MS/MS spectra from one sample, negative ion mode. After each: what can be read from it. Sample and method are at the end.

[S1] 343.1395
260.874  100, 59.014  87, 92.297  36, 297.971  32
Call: Ion formula probably C16H23O8-. A better scan would help confirm this. Some main peaks are unassigned, so the spectrum may be mixed. The spectrum may be mixed. RT 26.4 min. CE 30.

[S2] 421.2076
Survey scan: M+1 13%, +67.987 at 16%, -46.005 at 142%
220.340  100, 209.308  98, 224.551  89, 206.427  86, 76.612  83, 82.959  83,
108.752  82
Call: Ion formula probably C19H33O10-. Another ion of the same compound would help confirm this. Some main peaks are unassigned, so the spectrum may be mixed. RT 26.4 min. CE 30.

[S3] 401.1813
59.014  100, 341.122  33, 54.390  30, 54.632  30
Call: Ion formula probably C19H29O9-. A better scan would help confirm this. (p = 0.83) The spectrum may be mixed. RT 26.4 min. CE 30.

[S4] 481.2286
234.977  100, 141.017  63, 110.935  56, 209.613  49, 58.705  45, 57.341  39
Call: Ion formula probably C21H37O12-. Another ion of the same compound would help confirm this. Some main peaks are unassigned, so the spectrum may be mixed. The spectrum may be mixed. RT 26.4 min. CE 30.

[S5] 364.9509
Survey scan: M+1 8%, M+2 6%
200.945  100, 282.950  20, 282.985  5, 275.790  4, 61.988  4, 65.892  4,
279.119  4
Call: Formula candidates: C8H7N4O7P2S- 0.18. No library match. RT 26.5 min. CE 30.

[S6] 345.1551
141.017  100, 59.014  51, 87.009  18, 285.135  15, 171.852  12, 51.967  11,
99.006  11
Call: The ion is C16H25O8-. A better scan would help confirm this. Some main peaks are unassigned, so the spectrum may be mixed. The spectrum may be mixed. RT 26.5 min. CE 30.

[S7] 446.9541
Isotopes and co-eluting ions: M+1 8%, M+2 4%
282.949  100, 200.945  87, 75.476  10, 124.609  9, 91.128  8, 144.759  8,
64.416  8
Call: Reads as inorganic or metal-containing ion. A better scan would help confirm this. (p = 0.78). RT 26.5 min. CE 30.

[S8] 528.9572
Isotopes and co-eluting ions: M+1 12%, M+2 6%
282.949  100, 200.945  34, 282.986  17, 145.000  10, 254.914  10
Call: Reads as inorganic or metal-containing ion. (p = 0.80). RT 26.5 min. CE 30.

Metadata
Sample origin: Caenorhabditis elegans
Instrument: Thermo Orbitrap ID-X Tribrid
Genotype: wild type
Time: day 1 adult
Medium: NGM plates with OP50, 51 mM NaCl
Method: negative mode lipidomics, C18
Material: whole worms (day 1 adults)
Sample: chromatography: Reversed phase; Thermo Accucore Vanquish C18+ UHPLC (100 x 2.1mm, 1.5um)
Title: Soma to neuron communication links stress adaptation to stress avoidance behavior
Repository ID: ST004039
